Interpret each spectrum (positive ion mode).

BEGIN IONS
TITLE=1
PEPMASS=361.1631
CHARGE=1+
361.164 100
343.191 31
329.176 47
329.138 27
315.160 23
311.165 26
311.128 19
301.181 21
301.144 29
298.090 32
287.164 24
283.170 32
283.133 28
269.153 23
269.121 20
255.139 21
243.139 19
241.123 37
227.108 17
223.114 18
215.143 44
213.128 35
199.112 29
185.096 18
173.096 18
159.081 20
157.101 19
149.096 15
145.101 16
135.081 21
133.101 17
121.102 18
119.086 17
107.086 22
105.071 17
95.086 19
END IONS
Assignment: Ion formula C20H25O6+; adduct and structure open. Confidence 1.00. It comes off at 4.9 min.
Peak formulas, by exact mass: 95.086: C7H11+ | 105.071: C8H9+ | 107.086: C8H11+ | 119.086: C9H11+ | 121.102: C9H13+ | 133.101: C10H13+ | 135.081: C9H11O+ | 145.101: C11H13+ | 149.096: C10H13O+ | 157.101: C12H13+ | 159.081: C11H11O+ | 173.096: C12H13O+ | 185.096: C13H13O+ | 199.112: C14H15O+ | 213.128: C15H17O+ | 215.143: C15H19O+ | 223.114: C16H15O+ | 227.108: C15H15O2+ | 241.123: C16H17O2+ | 243.139: C16H19O2+ | 255.139: C17H19O2+ | 283.133: C18H19O3+ | 283.170: C19H23O2+ | 287.164: C18H23O3+ | 301.144: C18H21O4+ | 311.128: C19H19O4+ | 315.160: C19H23O4+ | 329.138: C19H21O5+ | 361.164: C20H25O6+ precursor

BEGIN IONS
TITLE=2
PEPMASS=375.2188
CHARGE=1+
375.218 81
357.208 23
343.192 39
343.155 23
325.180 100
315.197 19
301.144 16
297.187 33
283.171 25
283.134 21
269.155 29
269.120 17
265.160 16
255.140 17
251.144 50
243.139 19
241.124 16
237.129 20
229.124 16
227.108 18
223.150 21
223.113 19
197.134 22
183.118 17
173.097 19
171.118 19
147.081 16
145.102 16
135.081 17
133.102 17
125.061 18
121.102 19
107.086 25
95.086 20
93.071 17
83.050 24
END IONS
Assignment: Ion formula C22H31O5+; adduct and structure open. This scan alone may not settle the call. Confidence 0.94. It comes off at 5.5 min.
Peak formulas, by exact mass: 83.050: C5H7O+ | 93.071: C7H9+ | 95.086: C7H11+ | 107.086: C8H11+ | 121.102: C9H13+ | 125.061: C7H9O2+ | 133.102: C10H13+ | 135.081: C9H11O+ | 145.102: C11H13+ | 147.081: C10H11O+ | 171.118: C13H15+ | 173.097: C12H13O+ | 183.118: C14H15+ | 197.134: C15H17+ | 223.150: C17H19+ | 227.108: C15H15O2+ | 229.124: C15H17O2+ | 241.124: C16H17O2+ | 243.139: C16H19O2+ | 255.140: C17H19O2+ | 265.160: C19H21O+ | 269.155: C18H21O2+ | 283.171: C19H23O2+ | 297.187: C20H25O2+ | 301.144: C18H21O4+ | 315.197: C20H27O3+ | 325.180: C21H25O3+ | 343.192: C21H27O4+ | 357.208: C22H29O4+ | 375.218: C22H31O5+ precursor

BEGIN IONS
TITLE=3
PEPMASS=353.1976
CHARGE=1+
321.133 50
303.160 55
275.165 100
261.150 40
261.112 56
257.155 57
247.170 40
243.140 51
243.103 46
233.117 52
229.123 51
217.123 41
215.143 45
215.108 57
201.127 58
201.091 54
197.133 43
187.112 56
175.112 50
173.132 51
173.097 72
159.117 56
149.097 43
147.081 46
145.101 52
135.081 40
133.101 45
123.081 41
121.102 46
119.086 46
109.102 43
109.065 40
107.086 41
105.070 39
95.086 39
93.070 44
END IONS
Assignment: Ion C19H29O6+, likely [M+H]+ of C19H28O6; structure open. Confidence 0.76. It comes off at 4.9 min.
Peak formulas, by exact mass: 93.070: C7H9+ | 95.086: C7H11+ | 105.070: C8H9+ | 107.086: C8H11+ | 109.065: C7H9O+ | 109.102: C8H13+ | 119.086: C9H11+ | 121.102: C9H13+ | 123.081: C8H11O+ | 133.101: C10H13+ | 135.081: C9H11O+ | 145.101: C11H13+ | 147.081: C10H11O+ | 149.097: C10H13O+ | 159.117: C12H15+ | 173.097: C12H13O+ | 175.112: C12H15O+ | 187.112: C13H15O+ | 201.127: C14H17O+ | 217.123: C14H17O2+ | 233.117: C14H17O3+ | 243.140: C16H19O2+ | 247.170: C16H23O2+ | 257.155: C17H21O2+ | 261.150: C16H21O3+ | 275.165: C17H23O3+ | 303.160: C18H23O4+

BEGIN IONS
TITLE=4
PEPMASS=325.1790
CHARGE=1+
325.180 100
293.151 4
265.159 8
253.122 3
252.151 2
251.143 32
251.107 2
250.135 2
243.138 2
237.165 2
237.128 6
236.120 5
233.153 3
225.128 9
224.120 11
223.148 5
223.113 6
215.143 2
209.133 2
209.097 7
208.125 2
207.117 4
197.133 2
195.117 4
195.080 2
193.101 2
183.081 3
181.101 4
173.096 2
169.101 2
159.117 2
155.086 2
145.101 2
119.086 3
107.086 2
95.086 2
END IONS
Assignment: Ion formula probably C21H25O3+. Confidence 0.58. It comes off at 5.5 min.
Peak formulas, by exact mass: 95.086: C7H11+ | 107.086: C8H11+ | 119.086: C9H11+ | 145.101: C11H13+ | 155.086: C12H11+ | 159.117: C12H15+ | 169.101: C13H13+ | 173.096: C12H13O+ | 181.101: C14H13+ | 183.081: C13H11O+ | 193.101: C15H13+ | 195.080: C14H11O+ | 195.117: C15H15+ | 197.133: C15H17+ | 207.117: C16H15+ | 209.097: C15H13O+ | 209.133: C16H17+ | 215.143: C15H19O+ | 223.113: C16H15O+ | 223.148: C17H19+ | 224.120: C16H16O+• | 225.128: C16H17O+ | 236.120: C17H16O+• | 237.128: C17H17O+ | 237.165: C18H21+ | 243.138: C16H19O2+ | 251.107: C17H15O2+ | 251.143: C18H19O+ | 265.159: C19H21O+ | 325.180: C21H25O3+ precursor

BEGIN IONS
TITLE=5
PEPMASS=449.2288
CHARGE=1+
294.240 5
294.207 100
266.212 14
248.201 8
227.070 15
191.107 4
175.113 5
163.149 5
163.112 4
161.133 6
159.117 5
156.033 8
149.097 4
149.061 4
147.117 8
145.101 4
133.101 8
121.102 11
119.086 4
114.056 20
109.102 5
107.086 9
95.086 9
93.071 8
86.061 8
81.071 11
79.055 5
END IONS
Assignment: Fragments with one fitting formula: 163.149 C12H19+, 161.133 C12H17+, 159.117 C12H15+, 147.117 C11H15+, 133.101 C10H13+, 121.102 C9H13+, 114.056 C5H8NO2+, 107.086 C8H11+, 95.086 C7H11+, 93.071 C7H9+, 86.061 C4H8NO+, 81.071 C6H9+, 79.055 C6H7+. Candidate ion formulas, none certain: C23H33N2O7+ 0.32. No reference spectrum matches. It comes off at 5.7 min.

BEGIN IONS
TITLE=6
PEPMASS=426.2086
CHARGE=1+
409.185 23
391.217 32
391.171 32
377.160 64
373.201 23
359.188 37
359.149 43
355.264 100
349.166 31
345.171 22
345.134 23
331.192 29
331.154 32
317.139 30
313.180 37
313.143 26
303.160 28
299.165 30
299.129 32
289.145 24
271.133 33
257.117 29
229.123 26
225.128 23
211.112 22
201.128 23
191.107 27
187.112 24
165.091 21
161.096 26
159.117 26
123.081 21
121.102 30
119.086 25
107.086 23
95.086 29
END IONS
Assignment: Fragments with one fitting formula: 159.117 C12H15+, 121.102 C9H13+, 119.086 C9H11+, 107.086 C8H11+, 95.086 C7H11+. No formula scored well. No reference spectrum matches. It comes off at 4.8 min.

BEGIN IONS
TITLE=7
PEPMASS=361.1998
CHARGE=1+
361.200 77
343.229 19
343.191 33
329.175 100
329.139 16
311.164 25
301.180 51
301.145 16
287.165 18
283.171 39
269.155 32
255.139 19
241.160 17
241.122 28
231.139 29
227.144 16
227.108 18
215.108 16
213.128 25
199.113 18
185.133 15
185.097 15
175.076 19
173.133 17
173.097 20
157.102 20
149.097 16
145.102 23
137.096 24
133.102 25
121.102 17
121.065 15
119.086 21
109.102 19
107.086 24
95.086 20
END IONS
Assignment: Mass differences fit H2O to 343.191, CH4O to 329.175, C2H4O2 to 301.180. Candidate ion formulas, none certain: C21H29O5+ 0.81. If C21H29O5+: main product ions: 343.191 C21H27O4+, 329.175 C20H25O4+, 311.164 C20H23O3+, 301.180 C19H25O3+, 301.145 C18H21O4+, 287.165 C18H23O3+, 283.171 C19H23O2+, 269.155 C18H21O2+, 255.139 C17H19O2+, 241.160 C17H21O+, 241.122 C16H17O2+, 231.139 C15H19O2+, 227.144 C16H19O+, 227.108 C15H15O2+, 215.108 C14H15O2+, 213.128 C15H17O+, 199.113 C14H15O+, 185.133 C14H17+, 185.097 C13H13O+, 175.076 C11H11O2+, 173.133 C13H17+, 173.097 C12H13O+, 157.102 C12H13+, 149.097 C10H13O+, 145.102 C11H13+, 137.096 C9H13O+, 133.102 C10H13+, 121.102 C9H13+, 121.065 C8H9O+, 119.086 C9H11+, 109.102 C8H13+, 107.086 C8H11+, 95.086 C7H11+. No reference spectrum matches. It comes off at 5.4 min.

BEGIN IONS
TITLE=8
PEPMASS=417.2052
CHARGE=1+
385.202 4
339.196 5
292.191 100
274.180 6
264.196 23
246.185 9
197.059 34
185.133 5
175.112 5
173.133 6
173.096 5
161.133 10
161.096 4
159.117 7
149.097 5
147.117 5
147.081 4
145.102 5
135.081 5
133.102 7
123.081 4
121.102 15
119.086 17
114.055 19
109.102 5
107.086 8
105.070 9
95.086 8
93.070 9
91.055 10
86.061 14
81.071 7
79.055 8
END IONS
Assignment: Fragments with one fitting formula: 173.133 C13H17+, 161.133 C12H17+, 159.117 C12H15+, 147.117 C11H15+, 133.102 C10H13+, 121.102 C9H13+, 119.086 C9H11+, 114.055 C5H8NO2+, 107.086 C8H11+, 105.070 C8H9+, 95.086 C7H11+, 93.070 C7H9+, 91.055 C7H7+, 86.061 C4H8NO+, 81.071 C6H9+, 79.055 C6H7+. Candidate ion formulas, none certain: C19H33N2O6S+ 0.23. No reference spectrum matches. It comes off at 5.4 min.

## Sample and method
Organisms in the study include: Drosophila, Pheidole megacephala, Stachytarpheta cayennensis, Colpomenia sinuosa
Acquired on: Q Exactive
Method: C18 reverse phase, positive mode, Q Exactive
Extract: methanol (100%)
Latitude and longitude as deposited: 21.63 N, 158.05 W
Material: seawater dissolved organic matter
Study: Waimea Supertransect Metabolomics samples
